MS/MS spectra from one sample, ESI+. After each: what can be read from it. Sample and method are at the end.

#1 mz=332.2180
{"moz": [86.0969,87.0558,120.0809,125.1074,128.1071,132.1019,155.1177,173.1284,183.1127,201.1232,219.1338,314.2070,332.2198], "ab": [1.00,0.04,0.03,0.05,0.05,0.22,0.06,0.88,0.04,0.43,0.40,0.03,0.03], "annotation": ["C5H12N+","C3H7N2O+","","C7H13N2+","C7H14NO+","C6H14NO2+","C8H15N2O+","C8H17N2O2+","","C9H17N2O3+","C9H19N2O4+","","precursor"]}
Annotation: Tentatively Leu-Ser-Ile, CCC(C)C(NC(=O)C(CO)NC(=O)C(N)CC(C)C)C(=O)O or a related isomer (C15H29N3O5, [M+H]+). Estimated probability 0.51. Retention time: 4.1 min.
Chance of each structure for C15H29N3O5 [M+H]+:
Ile-Ser-Ile, CCC(C)C(N)C(=O)NC(CO)C(=O)NC(C(=O)O)C(C)CC (0.11)
Leu-Ser-Leu, CC(C)CC(N)C(=O)NC(CO)C(=O)NC(CC(C)C)C(=O)O (0.06)
Ile-Ser-Leu, CCC(C)C(N)C(=O)NC(CO)C(=O)NC(CC(C)C)C(=O)O (0.04)
Leu-Ser-Ile, CCC(C)C(NC(=O)C(CO)NC(=O)C(N)CC(C)C)C(=O)O (0.04)
not listed (0.75)

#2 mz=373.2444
{"moz": [84.0450,84.0813,86.0969,120.0809,129.1023,131.1180,132.1019,157.1335,185.1647,197.1284,208.0967,225.1232,242.1497,243.1337,260.1605], "ab": [0.04,0.04,1.00,0.04,0.04,0.29,0.05,0.03,0.02,0.07,0.07,0.14,0.44,0.08,0.04], "annotation": ["","C5H10N+","C5H12N+","","","C6H15N2O+","C6H14NO2+","","","C10H17N2O2+","","C11H17N2O3+","C11H20N3O3+","C11H19N2O4+","C11H22N3O4+"]}
Annotation: Tentatively Gln-Leu-Ile, CCC(C)C(NC(=O)C(CC(C)C)NC(=O)C(N)CCC(N)=O)C(=O)O or a related isomer (C17H32N4O5, [M+H]+). Estimated probability 0.51. Retention time: 4.1 min.

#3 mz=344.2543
{"moz": [84.0813,86.0969,120.0809,129.1023,132.1018,185.1647,199.1803,213.1595,227.1751,245.1858], "ab": [0.03,1.00,0.06,0.03,0.02,0.65,0.14,0.19,0.04,0.05], "annotation": ["","C5H12N+","","","","C10H21N2O+","C11H23N2O+","C11H21N2O2+","C12H23N2O2+","C12H25N2O3+ loss of C5H9NO"]}
Annotation: Tentatively Val-Leu-Ile, CCC(C)C(NC(=O)C(CC(C)C)NC(=O)C(N)C(C)C)C(=O)O or a related isomer (C17H33N3O4, [M+H]+). Likely class: Polypeptides. Estimated probability 0.51. Retention time: 4.1 min.

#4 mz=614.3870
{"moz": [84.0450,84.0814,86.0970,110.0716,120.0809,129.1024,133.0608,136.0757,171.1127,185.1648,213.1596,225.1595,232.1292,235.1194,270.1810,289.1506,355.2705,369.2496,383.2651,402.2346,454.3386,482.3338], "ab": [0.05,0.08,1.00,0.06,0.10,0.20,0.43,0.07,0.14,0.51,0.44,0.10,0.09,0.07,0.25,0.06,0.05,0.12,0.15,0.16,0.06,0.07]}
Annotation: By mass alone: 171.1127 C8H15N2O2+, 136.0757 C8H10NO+, 110.0716 C5H8N3+, 86.0970 C5H12N+, 84.0814 C5H10N+, 84.0450 C4H6NO+. Retention time: 4.1 min.

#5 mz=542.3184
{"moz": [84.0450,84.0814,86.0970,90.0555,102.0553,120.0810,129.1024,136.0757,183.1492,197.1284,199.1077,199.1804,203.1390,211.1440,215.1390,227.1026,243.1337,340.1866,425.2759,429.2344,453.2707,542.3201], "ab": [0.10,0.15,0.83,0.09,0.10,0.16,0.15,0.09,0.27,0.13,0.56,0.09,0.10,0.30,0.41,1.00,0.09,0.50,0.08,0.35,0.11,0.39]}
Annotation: By mass alone: 136.0757 C8H10NO+, 102.0553 C4H8NO2+, 90.0555 C3H8NO2+, 86.0970 C5H12N+, 84.0814 C5H10N+, 84.0450 C4H6NO+. Retention time: 4.1 min.

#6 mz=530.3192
{"moz": [84.0450,84.0814,86.0970,110.0716,120.0809,129.1023,136.0758,143.1179,169.1336,171.1128,185.1648,187.1077,191.0663,199.1804,201.1233,213.1597,227.1753,229.1183,243.1336,304.1502,328.1865,413.2778], "ab": [0.04,0.06,1.00,0.03,0.06,0.07,0.04,0.04,0.03,0.09,0.29,0.04,0.03,0.21,0.22,0.16,0.17,0.12,0.03,0.09,0.17,0.03], "annotation": ["","C5H10N+","C5H12N+","","","","C8H10NO+","C7H15N2O+","","C8H15N2O2+","C10H21N2O+","C8H15N2O3+","","C11H23N2O+","C9H17N2O3+","C11H21N2O2+","C12H23N2O2+","C10H17N2O4+","","C12H22N3O6+","C15H26N3O5+",""]}
Annotation: Tentative composition C24H44N5O8+. Estimated probability 0.77. Retention time: 4.1 min.

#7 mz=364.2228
{"moz": [86.0970,120.0810,129.1024,166.0863,171.1492,199.1441,265.1546], "ab": [0.10,0.14,0.02,0.11,1.00,0.35,0.06], "annotation": ["C5H12N+","","","C9H12NO2+","C9H19N2O+","C10H19N2O2+","C14H21N2O3+ loss of C5H9NO"]}
Annotation: [M+H]+ of C19H29N3O4; probably Val-Val-Phe, CC(C)C(N)C(=O)NC(C(=O)NC(Cc1ccccc1)C(=O)O)C(C)C or a near isomer. Estimated probability 0.75. Retention time: 4.2 min.
Chance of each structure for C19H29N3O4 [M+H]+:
Val-Val-Phe, CC(C)C(N)C(=O)NC(C(=O)NC(Cc1ccccc1)C(=O)O)C(C)C (0.75)
not listed (0.25)

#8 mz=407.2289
{"moz": [83.0609,84.0450,84.0814,86.0970,120.0810,129.0660,129.1024,131.1180,157.1336,166.0863,171.1128,177.1023,185.1285,196.1444,197.1285,214.1549,223.1077,225.1233,237.1232,242.1498,276.1342,407.2255], "ab": [0.05,0.09,0.09,1.00,0.73,0.08,0.09,0.11,0.10,0.36,0.10,0.09,0.07,0.17,0.13,0.09,0.10,0.06,0.08,0.16,0.07,0.09], "annotation": ["C4H7N2+","C4H6NO+","C5H10N+","C5H12N+","","C5H9N2O2+","","C6H15N2O+","C8H17N2O+","C9H12NO2+","C8H15N2O2+","C10H13N2O+","C9H17N2O2+","C10H18N3O+","C10H17N2O2+","C10H20N3O2+","C11H15N2O3+","C11H17N2O3+","C12H17N2O3+","C11H20N3O3+","C14H18N3O3+","precursor"]}
Annotation: Tentatively Gln-Leu-Phe, CC(C)CC(NC(=O)C(N)CCC(N)=O)C(=O)NC(Cc1ccccc1)C(=O)O or a related isomer (C20H30N4O5, [M+H]+). Likely class: Polypeptides. Estimated probability 0.52. Retention time: 4.2 min.
Chance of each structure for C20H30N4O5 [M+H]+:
Gln-Leu-Phe, CC(C)CC(NC(=O)C(N)CCC(N)=O)C(=O)NC(Cc1ccccc1)C(=O)O (0.43)
Gln-Ile-Phe, CCC(C)C(NC(=O)C(N)CCC(N)=O)C(=O)NC(Cc1ccccc1)C(=O)O (0.12)
not listed (0.45)

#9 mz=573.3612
{"moz": [84.0450,84.0814,86.0970,110.0717,120.0810,129.1024,133.0608,136.0758,147.0764,157.0972,185.1649,187.1440,197.1285,199.1805,201.1235,213.1597,215.1390,227.1754,246.1446,310.2124,328.2230,399.2969], "ab": [0.05,0.09,1.00,0.04,0.08,0.10,0.04,0.05,0.04,0.04,0.11,0.17,0.18,0.11,0.04,0.07,0.16,0.07,0.07,0.23,0.07,0.04], "annotation": ["C4H6NO+","C5H10N+","C5H12N+","C5H8N3+","","","C4H9N2O3+","C8H10NO+","","C7H13N2O2+","C10H21N2O+","C9H19N2O2+","C10H17N2O2+","C11H23N2O+","","C11H21N2O2+","C10H19N2O3+","C12H23N2O2+","C10H20N3O4+","C16H28N3O3+","C16H30N3O4+",""]}
Annotation: Tentative composition C26H49N6O8+. Estimated probability 0.52. Retention time: 4.2 min.

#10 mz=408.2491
{"moz": [84.0450,84.0814,86.0970,87.1002,120.0810,129.1024,136.0757,165.0546,166.0862,182.0812,199.1805,215.1391,227.1753,295.1659], "ab": [0.04,0.04,1.00,0.03,0.08,0.04,0.06,0.03,0.03,0.06,0.45,0.03,0.15,0.04], "annotation": ["","","C5H12N+","","","","C8H10NO+","","","C9H12NO3+","C11H23N2O+","","C12H23N2O2+",""]}
Annotation: Tentatively Ile-Ile-Tyr, CCC(C)C(N)C(=O)NC(C(=O)NC(Cc1ccc(O)cc1)C(=O)O)C(C)CC or a related isomer (C21H33N3O5, [M+H]+). Likely class: Polypeptides. Estimated probability 0.52. Retention time: 4.2 min.
Chance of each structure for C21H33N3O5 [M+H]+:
Ile-Ile-Tyr, CCC(C)C(N)C(=O)NC(C(=O)NC(Cc1ccc(O)cc1)C(=O)O)C(C)CC (0.14)
Ile-Leu-Tyr, CCC(C)C(N)C(=O)NC(CC(C)C)C(=O)NC(Cc1ccc(O)cc1)C(=O)O (0.08)
Leu-Leu-Tyr, CC(C)CC(N)C(=O)NC(CC(C)C)C(=O)NC(Cc1ccc(O)cc1)C(=O)O (0.06)
Leu-Ile-Tyr, CCC(C)C(NC(=O)C(N)CC(C)C)C(=O)NC(Cc1ccc(O)cc1)C(=O)O (0.06)
not listed (0.66)

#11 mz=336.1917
{"moz": [84.0813,86.0969,120.0809,143.1178,166.0862,171.1126,177.1021,223.1075], "ab": [0.02,1.00,0.26,0.06,0.28,0.15,0.09,0.21], "annotation": ["","C5H12N+","","C7H15N2O+","C9H12NO2+","C8H15N2O2+","C10H13N2O+","C11H15N2O3+"]}
Annotation: Tentatively Ile-Gly-Phe, CCC(C)C(N)C(=O)NCC(=O)NC(Cc1ccccc1)C(=O)O or a related isomer (C17H25N3O4, [M+H]+). Estimated probability 0.61. Retention time: 4.2 min.
Chance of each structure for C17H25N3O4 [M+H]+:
Ile-Gly-Phe, CCC(C)C(N)C(=O)NCC(=O)NC(Cc1ccccc1)C(=O)O (0.61)
Leu-Gly-Phe, CC(C)CC(N)C(=O)NCC(=O)NC(Cc1ccccc1)C(=O)O (0.15)
not listed (0.24)

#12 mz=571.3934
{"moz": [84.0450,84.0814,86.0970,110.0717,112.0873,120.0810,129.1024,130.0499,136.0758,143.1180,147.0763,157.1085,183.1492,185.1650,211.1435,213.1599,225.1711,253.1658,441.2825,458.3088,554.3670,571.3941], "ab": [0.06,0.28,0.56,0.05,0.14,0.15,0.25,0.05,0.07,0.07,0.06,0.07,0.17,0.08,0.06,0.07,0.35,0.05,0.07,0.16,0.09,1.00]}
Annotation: By mass alone: 157.1085 C6H13N4O+, 147.0763 C5H11N2O3+, 143.1180 C7H15N2O+, 136.0758 C8H10NO+, 130.0499 C5H8NO3+, 112.0873 C5H10N3+, 110.0717 C5H8N3+, 86.0970 C5H12N+, 84.0814 C5H10N+, 84.0450 C4H6NO+. Retention time: 4.2 min.

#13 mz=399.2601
{"moz": [84.0814,86.0970,110.0716,116.0708,120.0809,127.0867,129.1024,143.1179,155.0815,171.1128,229.1546,239.1752,284.1967,286.1759], "ab": [0.03,1.00,0.03,0.36,0.05,0.03,0.02,0.03,0.04,0.09,0.12,0.04,0.07,0.02], "annotation": ["","C5H12N+","","C5H10NO2+","","","","","","C8H15N2O2+","C11H21N2O3+","C13H23N2O2+","C14H26N3O3+",""]}
Annotation: Tentatively Ile-Gly-Leu-Pro, CCC(C)C(N)C(=O)NCC(=O)NC(CC(C)C)C(=O)N1CCCC1C(=O)O or a related isomer (C19H34N4O5, [M+H]+). Estimated probability 0.52. Retention time: 4.2 min.

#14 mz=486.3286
{"moz": [84.0450,84.0814,86.0970,110.0715,120.0810,129.1024,130.0500,143.1179,147.0764,157.1335,185.1285,185.1647,197.1649,199.1805,213.1597,227.1753,242.1861,245.1859,260.1604,284.1967,340.2593,355.2709], "ab": [0.04,0.32,1.00,0.03,0.07,0.40,0.09,0.03,0.23,0.10,0.16,0.08,0.08,0.37,0.07,0.36,0.06,0.04,0.20,0.06,0.06,0.04], "annotation": ["C4H6NO+","C5H10N+","C5H12N+","","","","C5H8NO3+","","C5H11N2O3+","C8H17N2O+","C9H17N2O2+","C10H21N2O+","C11H21N2O+","C11H23N2O+","C11H21N2O2+","C12H23N2O2+","C12H24N3O2+","","C11H22N3O4+","C14H26N3O3+","C18H34N3O3+",""]}
Annotation: Ion C23H44N5O6+, likely [M+H]+ of C23H43N5O6; structure open. Estimated probability 0.77. Retention time: 4.3 min.

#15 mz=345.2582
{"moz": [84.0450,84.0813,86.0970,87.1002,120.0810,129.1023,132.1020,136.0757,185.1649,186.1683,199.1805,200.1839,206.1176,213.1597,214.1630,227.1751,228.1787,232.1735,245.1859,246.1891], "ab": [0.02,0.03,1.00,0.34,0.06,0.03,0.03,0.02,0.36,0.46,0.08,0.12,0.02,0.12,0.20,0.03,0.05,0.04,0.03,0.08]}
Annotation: Ion C17H34N3O4+, likely [M+H]+ of C17H33N3O4; structure open. The selected precursor is its M+1 isotope peak. Estimated probability 0.73. Retention time: 4.3 min.

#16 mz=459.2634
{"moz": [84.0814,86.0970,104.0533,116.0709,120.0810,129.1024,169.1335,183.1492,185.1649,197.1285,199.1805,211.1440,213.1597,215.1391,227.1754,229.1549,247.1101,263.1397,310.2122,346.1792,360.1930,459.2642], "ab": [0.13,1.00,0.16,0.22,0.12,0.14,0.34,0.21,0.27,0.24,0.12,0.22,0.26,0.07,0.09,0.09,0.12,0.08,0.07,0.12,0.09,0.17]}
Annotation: By mass alone: 169.1335 C9H17N2O+, 116.0709 C5H10NO2+, 86.0970 C5H12N+, 84.0814 C5H10N+. Candidate ion formulas, none certain: C21H39N4O5S+ (score 0.29, explains 92%); C29H35N2O3+ (score 0.21, explains 84%). Retention time: 4.3 min.

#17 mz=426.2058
{"moz": [84.0450,84.0814,86.0970,102.0554,110.0717,116.0710,120.0810,129.1024,136.0758,166.0864,169.1336,175.0868,180.1020,231.1138,233.1309,244.1005,249.1234,261.1266,267.1163,313.1216,362.2073,426.2053], "ab": [0.12,0.20,1.00,0.05,0.08,0.05,0.31,0.17,0.15,0.06,0.10,0.06,0.93,0.05,0.08,0.07,0.20,0.22,0.08,0.16,0.07,0.07], "annotation": ["C4H6NO+","C5H10N+","C5H12N+","C4H8NO2+","C5H8N3+","C5H10NO2+","","","C8H10NO+","C9H12NO2+","C9H17N2O+","C10H11N2O+","C10H14NO2+","C13H15N2O2+","","C11H18NO3S+","C13H17N2O3+","C11H21N2O3S+","C13H19N2O2S+","C14H21N2O4S+","C19H28N3O4+ loss of CH4OS","precursor"]}
Annotation: Ion C20H32N3O5S+, likely [M+H]+ of C20H31N3O5S; structure open. Estimated probability 0.78. Retention time: 4.3 min.

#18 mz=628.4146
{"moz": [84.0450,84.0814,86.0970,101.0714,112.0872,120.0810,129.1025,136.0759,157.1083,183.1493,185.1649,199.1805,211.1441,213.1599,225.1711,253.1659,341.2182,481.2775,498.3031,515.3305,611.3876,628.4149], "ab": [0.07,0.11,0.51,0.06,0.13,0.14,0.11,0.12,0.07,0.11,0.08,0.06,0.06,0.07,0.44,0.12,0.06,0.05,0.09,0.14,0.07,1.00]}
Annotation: By mass alone: 157.1083 C6H13N4O+, 136.0759 C8H10NO+, 112.0872 C5H10N3+, 101.0714 C4H9N2O+, 86.0970 C5H12N+, 84.0450 C4H6NO+. Retention time: 4.3 min.

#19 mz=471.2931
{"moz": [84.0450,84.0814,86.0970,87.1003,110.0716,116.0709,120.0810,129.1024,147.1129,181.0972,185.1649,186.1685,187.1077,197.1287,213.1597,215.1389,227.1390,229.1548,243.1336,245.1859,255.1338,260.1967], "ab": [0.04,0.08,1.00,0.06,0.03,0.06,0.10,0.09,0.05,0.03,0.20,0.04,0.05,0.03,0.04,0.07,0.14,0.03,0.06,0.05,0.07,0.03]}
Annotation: By mass alone: 116.0709 C5H10NO2+, 86.0970 C5H12N+, 84.0814 C5H10N+. Retention time: 4.4 min.

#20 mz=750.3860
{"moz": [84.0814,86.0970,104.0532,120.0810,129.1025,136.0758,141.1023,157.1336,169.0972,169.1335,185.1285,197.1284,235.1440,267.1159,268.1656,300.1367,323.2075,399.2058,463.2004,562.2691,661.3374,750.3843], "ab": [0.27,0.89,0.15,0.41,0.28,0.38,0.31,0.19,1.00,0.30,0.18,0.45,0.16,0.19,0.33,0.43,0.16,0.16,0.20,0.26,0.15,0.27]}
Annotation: By mass alone: 169.1335 C9H17N2O+, 169.0972 C8H13N2O2+, 157.1336 C8H17N2O+, 141.1023 C7H13N2O+, 136.0758 C8H10NO+, 86.0970 C5H12N+, 84.0814 C5H10N+. Retention time: 4.4 min.

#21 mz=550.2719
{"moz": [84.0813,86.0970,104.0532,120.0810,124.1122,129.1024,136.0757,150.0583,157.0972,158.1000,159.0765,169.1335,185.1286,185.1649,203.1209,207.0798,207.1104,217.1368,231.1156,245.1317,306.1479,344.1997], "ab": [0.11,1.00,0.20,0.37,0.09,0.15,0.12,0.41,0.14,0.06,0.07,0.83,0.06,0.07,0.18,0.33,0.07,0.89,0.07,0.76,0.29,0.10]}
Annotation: By mass alone: 169.1335 C9H17N2O+, 159.0765 C6H11N2O3+, 157.0972 C7H13N2O2+, 136.0757 C8H10NO+, 124.1122 C8H14N+, 86.0970 C5H12N+, 84.0813 C5H10N+. Retention time: 4.4 min.

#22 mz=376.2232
{"moz": [84.0450,84.0814,86.0970,90.0555,98.0605,104.0532,110.0715,116.0709,120.0810,129.1024,136.0757,150.0585,166.0863,169.0973,183.1493,199.1805,201.1232,211.1441,233.1648,261.1597,263.1391,376.2176], "ab": [0.03,0.09,1.00,0.04,0.03,0.04,0.04,0.87,0.95,0.08,0.05,0.03,0.05,0.04,0.10,0.06,0.03,0.09,0.55,0.16,0.89,0.10], "annotation": ["","C5H10N+","C5H12N+","","","","C5H8N3+","C5H10NO2+","","","C8H10NO+","","C9H12NO2+","C8H13N2O2+","C10H19N2O+","C11H23N2O+","","C11H19N2O2+","C14H21N2O+","C15H21N2O2+","C14H19N2O3+",""]}
Annotation: Tentatively Leu-Phe-Pro, CC(C)CC(N)C(=O)NC(Cc1ccccc1)C(=O)N1CCCC1C(=O)O or a related isomer (C20H29N3O4, [M+H]+). Estimated probability 0.52. Retention time: 4.4 min.
Chance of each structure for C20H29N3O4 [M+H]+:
Leu-Phe-Pro, CC(C)CC(N)C(=O)NC(Cc1ccccc1)C(=O)N1CCCC1C(=O)O (0.25)
Ile-Phe-Pro, CCC(C)C(N)C(=O)NC(Cc1ccccc1)C(=O)N1CCCC1C(=O)O (0.09)
Phe-Leu-Pro, CC(C)CC(NC(=O)C(N)Cc1ccccc1)C(=O)N1CCCC1C(=O)O (0.04)
Phe-Ile-Pro, CCC(C)C(NC(=O)C(N)Cc1ccccc1)C(=O)N1CCCC1C(=O)O (0.04)
not listed (0.58)

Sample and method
Organism listed for the study: Lingulodinium
Mass spectrometer: Q Exactive
Setting: coastal pier, red tide bloom
Material: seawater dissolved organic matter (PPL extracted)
Method: positive mode
Study: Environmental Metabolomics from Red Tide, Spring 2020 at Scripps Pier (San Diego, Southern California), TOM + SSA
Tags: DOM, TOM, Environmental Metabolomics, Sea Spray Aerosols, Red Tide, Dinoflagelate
